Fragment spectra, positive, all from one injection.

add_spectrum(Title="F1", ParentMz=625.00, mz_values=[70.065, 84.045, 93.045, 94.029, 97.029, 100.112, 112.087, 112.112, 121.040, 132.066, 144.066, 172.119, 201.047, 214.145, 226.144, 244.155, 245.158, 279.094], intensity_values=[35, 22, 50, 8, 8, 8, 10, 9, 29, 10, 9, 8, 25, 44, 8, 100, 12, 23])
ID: Likely inorganic or metal-containing ion. This scan alone may not settle the call. Confidence 0.78. Elutes at 0.8 min.

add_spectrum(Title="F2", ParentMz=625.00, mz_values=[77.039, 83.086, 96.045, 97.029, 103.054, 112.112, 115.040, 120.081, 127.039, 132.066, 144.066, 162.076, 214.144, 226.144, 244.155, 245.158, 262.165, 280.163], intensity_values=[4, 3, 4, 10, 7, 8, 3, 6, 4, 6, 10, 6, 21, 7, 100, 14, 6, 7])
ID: Likely inorganic or metal-containing ion. This scan alone may not settle the call. Confidence 0.78. Elutes at 1.9 min.

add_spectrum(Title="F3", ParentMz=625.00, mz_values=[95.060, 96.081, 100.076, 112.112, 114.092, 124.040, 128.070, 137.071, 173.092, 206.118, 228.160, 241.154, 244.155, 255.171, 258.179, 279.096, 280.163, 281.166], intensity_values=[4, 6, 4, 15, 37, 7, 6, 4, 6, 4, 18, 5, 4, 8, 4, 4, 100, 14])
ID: Likely inorganic or metal-containing ion. This scan alone may not settle the call. Confidence 0.78. Elutes at 2.5 min.

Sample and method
Source given for the study: cover crops
Run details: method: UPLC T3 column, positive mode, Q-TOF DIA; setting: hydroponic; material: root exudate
Project: CoverCrop RootExudates LCMS/MS DIA
